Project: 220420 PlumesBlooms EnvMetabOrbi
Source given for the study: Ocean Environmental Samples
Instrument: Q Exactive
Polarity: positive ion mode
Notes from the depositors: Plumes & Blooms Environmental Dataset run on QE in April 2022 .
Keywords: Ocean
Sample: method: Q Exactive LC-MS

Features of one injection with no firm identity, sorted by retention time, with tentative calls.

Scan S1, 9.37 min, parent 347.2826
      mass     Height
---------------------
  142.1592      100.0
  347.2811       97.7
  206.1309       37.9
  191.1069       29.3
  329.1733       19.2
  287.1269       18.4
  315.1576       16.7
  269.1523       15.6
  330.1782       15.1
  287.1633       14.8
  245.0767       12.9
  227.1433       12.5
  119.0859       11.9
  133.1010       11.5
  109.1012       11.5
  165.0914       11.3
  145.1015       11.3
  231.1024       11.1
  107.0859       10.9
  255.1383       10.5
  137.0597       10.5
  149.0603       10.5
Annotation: Low-mass fragments fit 145.1015 C11H13+, 142.1592 C9H20N+, 133.1010 C10H13+, 119.0859 C9H11+, 109.1012 C8H13+, 107.0859 C8H11+.

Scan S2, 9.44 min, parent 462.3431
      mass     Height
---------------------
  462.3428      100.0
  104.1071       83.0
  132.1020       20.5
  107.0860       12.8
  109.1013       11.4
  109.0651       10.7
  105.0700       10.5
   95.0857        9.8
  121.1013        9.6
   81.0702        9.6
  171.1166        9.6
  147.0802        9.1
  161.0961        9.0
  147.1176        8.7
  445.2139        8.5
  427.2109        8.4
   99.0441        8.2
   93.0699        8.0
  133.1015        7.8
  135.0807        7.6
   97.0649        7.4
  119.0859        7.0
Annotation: Tentatively LDGCC 14:0, CCCCCCCCCCCCCC(=O)OCC(O)COC(OCC[N+](C)(C)C)C(=O)[O-] or a related isomer (C24H47NO7, [M+H]+). (p = 0.60).
Annotated peaks: 81.0702 = C6H9+; 93.0699 = C7H9+; 95.0857 = C7H11+; 97.0649 = C6H9O+; 99.0441 = C5H7O2+; 104.1071 = C5H14NO+; 105.0700 = C8H9+; 107.0860 = C8H11+; 109.0651 = C7H9O+; 109.1013 = C8H13+; 119.0859 = C9H11+; 121.1013 = C9H13+; 132.1020 = C6H14NO2+; 133.1015 = C10H13+; 135.0807 = C9H11O+; 147.0802 = C10H11O+; 147.1176 = C11H15+; 161.0961 = C11H13O+; 171.1166 = C13H15+; 462.3428 = precursor
Possible structures for C24H47NO7 [M+H]+ (probability): LDGCC 14:0, CCCCCCCCCCCCCC(=O)OCC(O)COC(OCC[N+](C)(C)C)C(=O)[O-], p=0.40; not listed, p=0.60

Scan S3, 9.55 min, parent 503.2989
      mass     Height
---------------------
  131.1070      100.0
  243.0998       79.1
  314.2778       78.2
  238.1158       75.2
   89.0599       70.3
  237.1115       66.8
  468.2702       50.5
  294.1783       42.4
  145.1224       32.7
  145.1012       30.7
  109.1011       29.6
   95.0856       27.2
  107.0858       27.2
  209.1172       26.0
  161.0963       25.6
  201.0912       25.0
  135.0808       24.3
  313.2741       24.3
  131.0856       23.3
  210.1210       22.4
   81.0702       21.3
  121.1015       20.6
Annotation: Ion C22H48O10P+, likely [M+H]+ of C22H47O10P; structure open. A better scan would help confirm this. (p = 0.83).
Annotated peaks: 81.0702 = C6H9+; 89.0599 = C4H9O2+; 95.0856 = C7H11+; 107.0858 = C8H11+; 109.1011 = C8H13+; 121.1015 = C9H13+; 131.0856 = C10H11+; 131.1070 = C7H15O2+; 135.0808 = C9H11O+; 145.1012 = C11H13+; 145.1224 = C8H17O2+; 161.0963 = C11H13O+; 201.0912 = C13H13O2+; 209.1172 = C12H17O3+; 243.0998 = C8H20O6P+; 313.2741 = C19H37O3+ loss of C3H11O7P
Possible structures for C22H47O10P [M+H]+ (probability): CCCCOCCOCCOP(=O)(OCCOCCOCCC)OCCOCCOCCC (in silico), p=0.17; not listed, p=0.83

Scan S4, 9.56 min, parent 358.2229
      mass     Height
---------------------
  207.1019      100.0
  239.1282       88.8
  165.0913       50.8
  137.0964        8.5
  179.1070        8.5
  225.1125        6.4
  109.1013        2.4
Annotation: Ion C18H32NO6+, likely [M+NH4]+ of C18H28O6; structure open. (p = 0.95).
Annotated peaks: 137.0964 = C9H13O+; 165.0913 = C10H13O2+ loss of C8H19NO4; 179.1070 = C11H15O2+ loss of C7H17NO4; 225.1125 = C12H17O4+ loss of C6H15NO2; 239.1282 = C13H19O4+ loss of C5H13NO2

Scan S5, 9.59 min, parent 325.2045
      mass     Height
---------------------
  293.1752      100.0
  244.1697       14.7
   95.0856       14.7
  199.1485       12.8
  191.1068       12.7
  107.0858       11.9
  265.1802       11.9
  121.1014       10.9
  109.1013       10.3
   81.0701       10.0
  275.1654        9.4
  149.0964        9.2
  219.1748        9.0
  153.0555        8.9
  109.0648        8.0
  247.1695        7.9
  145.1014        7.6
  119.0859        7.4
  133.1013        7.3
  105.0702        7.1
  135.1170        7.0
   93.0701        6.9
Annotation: Low-mass fragments fit 149.0964 C10H13O+, 145.1014 C11H13+, 135.1170 C10H15+, 133.1013 C10H13+, 121.1014 C9H13+, 119.0859 C9H11+, 109.1013 C8H13+, 109.0648 C7H9O+, 107.0858 C8H11+, 105.0702 C8H9+, 95.0856 C7H11+, 93.0701 C7H9+, 81.0701 C6H9+.

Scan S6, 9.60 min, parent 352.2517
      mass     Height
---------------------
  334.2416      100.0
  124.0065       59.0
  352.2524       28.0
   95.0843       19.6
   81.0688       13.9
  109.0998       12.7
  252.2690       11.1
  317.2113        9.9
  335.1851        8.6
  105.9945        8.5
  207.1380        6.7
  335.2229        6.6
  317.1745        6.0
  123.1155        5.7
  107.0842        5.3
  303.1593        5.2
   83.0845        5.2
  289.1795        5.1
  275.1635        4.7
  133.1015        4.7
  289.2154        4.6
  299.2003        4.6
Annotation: Mass differences fit H2O to 334.2416. Formula candidates: C17H38NO4S+ (34% of fragment height).

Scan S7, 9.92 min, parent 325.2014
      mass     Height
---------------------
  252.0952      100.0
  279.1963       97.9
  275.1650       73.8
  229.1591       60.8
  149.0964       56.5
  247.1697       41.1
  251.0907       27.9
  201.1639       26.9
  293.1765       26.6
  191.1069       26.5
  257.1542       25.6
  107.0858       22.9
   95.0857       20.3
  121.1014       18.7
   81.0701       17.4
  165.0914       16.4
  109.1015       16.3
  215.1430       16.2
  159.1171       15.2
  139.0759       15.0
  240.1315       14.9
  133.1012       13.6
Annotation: Ion C18H29O5+, likely [M+H]+ of C18H28O5; structure open. (p = 0.88).
Annotated peaks: 81.0701 = C6H9+; 95.0857 = C7H11+; 107.0858 = C8H11+; 109.1015 = C8H13+; 121.1014 = C9H13+; 133.1012 = C10H13+ loss of C8H16O5; 139.0759 = C8H11O2+ loss of C10H18O3; 149.0964 = C10H13O+ loss of C8H16O4; 159.1171 = C12H15+ loss of C6H14O5; 165.0914 = C10H13O2+ loss of C8H16O3; 191.1069 = C12H15O2+ loss of C6H14O3; 201.1639 = C15H21+ loss of C3H8O5; 215.1430 = C15H19O+ loss of C3H10O4; 229.1591 = C16H21O+ loss of C2H8O4; 247.1697 = C16H23O2+ loss of C2H6O3; 257.1542 = C17H21O2+ loss of CH8O3; 275.1650 = C17H23O3+ loss of CH6O2; 279.1963 = C17H27O3+ loss of CH2O2

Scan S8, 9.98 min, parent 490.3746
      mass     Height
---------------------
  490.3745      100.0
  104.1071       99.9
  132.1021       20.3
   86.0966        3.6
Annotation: [M+H]+ of C26H51NO7; probably LDGCC 16:0, CCCCCCCCCCCCCCCC(=O)OCC(O)COC(OCC[N+](C)(C)C)C(=O)[O-] or a near isomer. (p = 0.84).
Annotated peaks: 104.1071 = C5H14NO+; 132.1021 = C6H14NO2+; 490.3745 = precursor
Possible structures for C26H51NO7 [M+H]+ (probability): LDGCC 16:0, CCCCCCCCCCCCCCCC(=O)OCC(O)COC(OCC[N+](C)(C)C)C(=O)[O-], p=0.84; not listed, p=0.16

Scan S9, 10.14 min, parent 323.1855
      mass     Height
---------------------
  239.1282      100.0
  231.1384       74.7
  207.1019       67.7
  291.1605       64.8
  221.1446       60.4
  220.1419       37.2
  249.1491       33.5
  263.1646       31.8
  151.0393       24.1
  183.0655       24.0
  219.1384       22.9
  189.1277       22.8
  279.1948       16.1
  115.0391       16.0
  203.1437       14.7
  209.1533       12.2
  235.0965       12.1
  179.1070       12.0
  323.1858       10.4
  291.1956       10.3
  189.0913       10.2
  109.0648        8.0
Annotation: Ion C18H27O5+, likely [M+H]+ of C18H26O5; structure open. (p = 0.85).
Annotated peaks: 109.0648 = C7H9O+; 115.0391 = C5H7O3+; 151.0393 = C8H7O3+ loss of C10H20O2; 179.1070 = C11H15O2+ loss of C7H12O3; 183.0655 = C9H11O4+ loss of C9H16O; 189.0913 = C12H13O2+ loss of C6H14O3; 189.1277 = C13H17O+ loss of C5H10O4; 203.1437 = C14H19O+ loss of C4H8O4; 207.1019 = C12H15O3+ loss of C6H12O2; 209.1533 = C13H21O2+ loss of C5H6O3; 219.1384 = C14H19O2+ loss of C4H8O3; 231.1384 = C15H19O2+ loss of C3H8O3; 235.0965 = C13H15O4+ loss of C5H12O; 239.1282 = C13H19O4+ loss of C5H8O; 249.1491 = C15H21O3+ loss of C3H6O2; 263.1646 = C16H23O3+ loss of C2H4O2; 291.1605 = C17H23O4+ loss of CH4O; 323.1858 = precursor

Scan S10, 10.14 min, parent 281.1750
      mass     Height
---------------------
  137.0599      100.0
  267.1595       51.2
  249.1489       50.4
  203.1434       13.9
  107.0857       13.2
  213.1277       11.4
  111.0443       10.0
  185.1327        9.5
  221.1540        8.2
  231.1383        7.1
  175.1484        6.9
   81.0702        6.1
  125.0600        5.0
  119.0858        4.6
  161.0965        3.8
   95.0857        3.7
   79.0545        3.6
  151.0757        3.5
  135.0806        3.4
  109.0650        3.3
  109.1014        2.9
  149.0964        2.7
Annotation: Ion C16H25O4+, likely [M+H]+ of C16H24O4; structure open. (p = 0.86).
Annotated peaks: 81.0702 = C6H9+; 107.0857 = C8H11+ loss of C8H14O4; 111.0443 = C6H7O2+ loss of C10H18O2; 119.0858 = C9H11+ loss of C7H14O4; 125.0600 = C7H9O2+ loss of C9H16O2; 137.0599 = C8H9O2+ loss of C8H16O2; 175.1484 = C13H19+ loss of C3H6O4; 185.1327 = C14H17+ loss of C2H8O4; 203.1434 = C14H19O+ loss of C2H6O3; 213.1277 = C15H17O+ loss of CH8O3; 221.1540 = C14H21O2+ loss of C2H4O2; 231.1383 = C15H19O2+ loss of CH6O2; 249.1489 = C15H21O3+ loss of CH4O; 267.1595 = C15H23O4+ loss of CH2

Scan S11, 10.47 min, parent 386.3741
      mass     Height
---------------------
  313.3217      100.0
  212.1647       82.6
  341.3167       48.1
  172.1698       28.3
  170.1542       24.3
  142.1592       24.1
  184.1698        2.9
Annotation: Best ion formula, uncertain: C22H48N3O2+. (p = 0.85).
Annotated peaks: 142.1592 = C9H20N+; 170.1542 = C10H20NO+; 172.1698 = C10H22NO+; 212.1647 = C12H22NO2+ loss of C10H26N2; 313.3217 = C19H41N2O+ loss of C3H7NO; 341.3167 = C20H41N2O2+ loss of C2H7N

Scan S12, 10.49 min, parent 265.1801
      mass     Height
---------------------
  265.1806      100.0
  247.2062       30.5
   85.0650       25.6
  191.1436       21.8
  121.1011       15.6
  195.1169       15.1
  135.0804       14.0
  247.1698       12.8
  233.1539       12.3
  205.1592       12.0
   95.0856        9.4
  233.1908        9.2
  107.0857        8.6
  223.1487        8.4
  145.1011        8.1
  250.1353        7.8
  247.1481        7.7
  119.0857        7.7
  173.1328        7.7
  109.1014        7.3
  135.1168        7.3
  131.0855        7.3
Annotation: Composition C16H25O3+; not identified further. (p = 1.00).
Annotated peaks: 85.0650 = C5H9O+ loss of C11H16O2; 95.0856 = C7H11+ loss of C9H14O3; 107.0857 = C8H11+ loss of C8H14O3; 109.1014 = C8H13+ loss of C8H12O3; 119.0857 = C9H11+ loss of C7H14O3; 121.1011 = C9H13+ loss of C7H12O3; 131.0855 = C10H11+ loss of C6H14O3; 135.0804 = C9H11O+ loss of C7H14O2; 135.1168 = C10H15+ loss of C6H10O3; 145.1011 = C11H13+ loss of C5H12O3; 173.1328 = C13H17+ loss of C3H8O3; 191.1436 = C13H19O+ loss of C3H6O2; 195.1169 = C15H15+ loss of CH10O3; 205.1592 = C14H21O+ loss of C2H4O2; 233.1539 = C15H21O2+ loss of CH4O; 247.1698 = C16H23O2+ loss of H2O; 265.1806 = precursor

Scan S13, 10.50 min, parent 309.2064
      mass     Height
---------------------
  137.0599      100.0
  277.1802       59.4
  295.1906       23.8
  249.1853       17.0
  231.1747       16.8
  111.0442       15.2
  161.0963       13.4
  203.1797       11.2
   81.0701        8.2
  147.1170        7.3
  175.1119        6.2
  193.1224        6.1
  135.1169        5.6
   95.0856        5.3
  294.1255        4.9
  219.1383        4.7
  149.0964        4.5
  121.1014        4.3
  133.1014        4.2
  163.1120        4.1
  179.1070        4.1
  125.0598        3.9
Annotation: Ion C18H29O4+, likely [M+H]+ of C18H28O4; structure open. (p = 0.80).
Annotated peaks: 81.0701 = C6H9+; 95.0856 = C7H11+; 111.0442 = C6H7O2+ loss of C12H22O2; 121.1014 = C9H13+ loss of C9H16O4; 133.1014 = C10H13+ loss of C8H16O4; 135.1169 = C10H15+ loss of C8H14O4; 137.0599 = C8H9O2+ loss of C10H20O2; 147.1170 = C11H15+ loss of C7H14O4; 149.0964 = C10H13O+ loss of C8H16O3; 161.0963 = C11H13O+ loss of C7H16O3; 163.1120 = C11H15O+ loss of C7H14O3; 175.1119 = C12H15O+ loss of C6H14O3; 179.1070 = C11H15O2+ loss of C7H14O2; 193.1224 = C12H17O2+ loss of C6H12O2; 203.1797 = C15H23+ loss of C3H6O4; 219.1383 = C14H19O2+ loss of C4H10O2; 231.1747 = C16H23O+ loss of C2H6O3; 249.1853 = C16H25O2+ loss of C2H4O2; 277.1802 = C17H25O3+ loss of CH4O; 295.1906 = C17H27O4+ loss of CH2

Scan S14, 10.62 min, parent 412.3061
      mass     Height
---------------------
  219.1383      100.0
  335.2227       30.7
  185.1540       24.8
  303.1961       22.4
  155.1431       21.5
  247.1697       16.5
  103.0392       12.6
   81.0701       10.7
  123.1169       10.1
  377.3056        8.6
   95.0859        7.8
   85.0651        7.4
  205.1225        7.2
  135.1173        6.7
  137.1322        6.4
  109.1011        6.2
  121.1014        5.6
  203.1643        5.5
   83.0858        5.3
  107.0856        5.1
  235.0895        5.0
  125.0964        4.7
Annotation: Ion C23H42NO5+, likely [M+NH4]+ of C23H38O5; structure open. (p = 0.83).
Annotated peaks: 81.0701 = C6H9+; 83.0858 = C6H11+; 85.0651 = C5H9O+; 95.0859 = C7H11+; 103.0392 = C4H7O3+; 107.0856 = C8H11+; 109.1011 = C8H13+; 121.1014 = C9H13+; 123.1169 = C9H15+; 125.0964 = C8H13O+; 135.1173 = C10H15+; 137.1322 = C10H17+; 155.1431 = C10H19O+; 185.1540 = C11H21O2+; 203.1643 = C11H23O3+; 205.1225 = C13H17O2+; 219.1383 = C14H19O2+ loss of C9H23NO3; 335.2227 = C20H31O4+ loss of C3H11NO

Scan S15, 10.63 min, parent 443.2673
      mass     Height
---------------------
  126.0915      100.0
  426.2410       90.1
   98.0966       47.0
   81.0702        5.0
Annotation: Mass differences fit NH3 to 426.2410. Formula candidates: C27H36N2NaO2+ (100% of fragment height); C23H40ClN2O4+ (100% of fragment height). Top candidate: [M+Na]+ of C27H36N2O2. If C27H36N2NaO2+: peaks explained: 426.2410 C27H33NNaO2+, 126.0915 C7H12NO+, 98.0966 C6H12N+, 81.0702 C6H9+.

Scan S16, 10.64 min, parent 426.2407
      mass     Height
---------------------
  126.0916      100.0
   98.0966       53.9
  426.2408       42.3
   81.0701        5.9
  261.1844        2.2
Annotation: Formula candidates: C22H37NO5P+ (94% of fragment height). Top candidate: [M+H]+ of C22H36NO5P. If C22H37NO5P+: peaks explained: 126.0916 C7H12NO+, 98.0966 C6H12N+, 81.0701 C6H9+.

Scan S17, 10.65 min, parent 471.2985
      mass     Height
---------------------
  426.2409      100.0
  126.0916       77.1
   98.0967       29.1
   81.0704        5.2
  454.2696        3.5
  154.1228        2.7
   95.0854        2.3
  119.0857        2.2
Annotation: Mass differences fit C2H7N to 426.2409. Low-mass fragments fit 126.0916 C7H12NO+, 98.0967 C6H12N+, 81.0704 C6H9+.

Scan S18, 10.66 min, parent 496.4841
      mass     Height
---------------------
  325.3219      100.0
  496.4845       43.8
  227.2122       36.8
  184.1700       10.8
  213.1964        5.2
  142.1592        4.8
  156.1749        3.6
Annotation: Ion C30H62N3O2+, likely [M+H]+ of C30H61N3O2; structure open. (p = 0.80).
Annotated peaks: 142.1592 = C9H20N+; 184.1700 = C11H22NO+; 213.1964 = C12H25N2O+; 227.2122 = C13H27N2O+; 325.3219 = C20H41N2O+ loss of C10H21NO; 496.4845 = precursor

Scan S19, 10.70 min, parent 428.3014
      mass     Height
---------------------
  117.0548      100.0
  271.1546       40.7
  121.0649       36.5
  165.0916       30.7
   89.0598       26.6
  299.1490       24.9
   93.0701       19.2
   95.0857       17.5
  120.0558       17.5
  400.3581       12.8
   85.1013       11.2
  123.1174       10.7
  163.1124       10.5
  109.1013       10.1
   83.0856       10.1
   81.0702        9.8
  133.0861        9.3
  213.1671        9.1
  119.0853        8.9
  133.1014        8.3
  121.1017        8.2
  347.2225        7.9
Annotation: Best ion formula, uncertain: C23H42NO6+.
Annotated peaks: 81.0702 = C6H9+; 83.0856 = C6H11+; 85.1013 = C6H13+; 93.0701 = C7H9+; 95.0857 = C7H11+; 109.1013 = C8H13+; 117.0548 = C5H9O3+; 119.0853 = C9H11+; 121.0649 = C8H9O+; 121.1017 = C9H13+; 123.1174 = C9H15+; 133.1014 = C10H13+; 163.1124 = C11H15O+; 165.0916 = C10H13O2+; 271.1546 = C14H23O5+ loss of C9H19NO; 299.1490 = C15H23O6+ loss of C8H19N; 347.2225 = C21H31O4+ loss of C2H11NO2

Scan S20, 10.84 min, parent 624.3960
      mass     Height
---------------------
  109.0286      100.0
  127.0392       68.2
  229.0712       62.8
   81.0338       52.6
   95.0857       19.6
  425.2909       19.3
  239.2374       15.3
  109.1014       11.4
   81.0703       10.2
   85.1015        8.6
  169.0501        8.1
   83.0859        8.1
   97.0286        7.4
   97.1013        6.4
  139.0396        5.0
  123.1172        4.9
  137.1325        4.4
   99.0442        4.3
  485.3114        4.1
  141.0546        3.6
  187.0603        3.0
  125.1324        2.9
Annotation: Tentatively CCCCCCCCCCCCCCCC(=O)OC1C(O)C(COC(C)=O)OC(OCC(O)C(O)CO)C1OC(C)=O or a related isomer (C30H54O12, [M+NH4]+). (p = 0.52).
Annotated peaks: 81.0338 = C5H5O+; 81.0703 = C6H9+; 83.0859 = C6H11+; 85.1015 = C6H13+; 95.0857 = C7H11+; 97.0286 = C5H5O2+; 97.1013 = C7H13+; 99.0442 = C5H7O2+; 109.0286 = C6H5O2+; 109.1014 = C8H13+; 123.1172 = C9H15+; 127.0392 = C6H7O3+; 137.1325 = C10H17+; 139.0396 = C7H7O3+; 169.0501 = C8H9O4+; 229.0712 = C10H13O6+; 239.2374 = C16H31O+
Possible structures for C30H54O12 [M+NH4]+ (probability): CCCCCCCCCCCCCCCC(=O)OC1C(O)C(COC(C)=O)OC(OCC(O)C(O)CO)C1OC(C)=O, p=0.09; CCCCCCCCCCCCCCCC(=O)OC1C(OC(C)=O)C(CO)OC(OCC(O)C(O)CO)C1OC(C)=O (in silico), p=0.03; not listed, p=0.88

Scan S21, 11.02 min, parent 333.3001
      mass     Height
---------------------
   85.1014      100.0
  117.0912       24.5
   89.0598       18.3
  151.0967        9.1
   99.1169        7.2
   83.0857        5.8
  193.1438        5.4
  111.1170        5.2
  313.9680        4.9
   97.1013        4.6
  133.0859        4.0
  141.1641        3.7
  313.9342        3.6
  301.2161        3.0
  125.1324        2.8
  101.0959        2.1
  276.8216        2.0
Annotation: Tentatively 2-[2-(2-tridecoxyethoxy)ethoxy]ethanol, CCCCCCCCCCCCCOCCOCCOCCO or a related isomer (C19H40O4, [M+H]+). (p = 0.51).
Annotated peaks: 83.0857 = C6H11+; 85.1014 = C6H13+; 97.1013 = C7H13+; 99.1169 = C7H15+; 111.1170 = C8H15+; 117.0912 = C6H13O2+; 151.0967 = C6H15O4+ loss of C13H26; 193.1438 = C9H21O4+ loss of C10H20
Possible structures for C19H40O4 [M+H]+ (probability): 1-[1-(1-decoxypropan-2-yloxy)propan-2-yloxy]propan-2-ol, CCCCCCCCCCOCC(C)OCC(C)OCC(C)O, p=0.26; 2-[2-(2-tridecoxyethoxy)ethoxy]ethanol, CCCCCCCCCCCCCOCCOCCOCCO, p=0.11; CC(CO)OCC(C)OCC(C)OC(C)(C)C(C)CC(C)(C)C, p=0.03; not listed, p=0.60

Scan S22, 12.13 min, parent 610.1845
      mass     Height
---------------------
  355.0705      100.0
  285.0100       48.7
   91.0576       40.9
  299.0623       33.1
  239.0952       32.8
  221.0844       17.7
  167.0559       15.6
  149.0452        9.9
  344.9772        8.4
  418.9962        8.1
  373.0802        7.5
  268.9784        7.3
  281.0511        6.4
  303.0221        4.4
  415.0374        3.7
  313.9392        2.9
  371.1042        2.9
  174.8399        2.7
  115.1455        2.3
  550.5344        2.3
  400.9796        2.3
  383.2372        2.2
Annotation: Likely siloxane background ion. (p = 0.95)
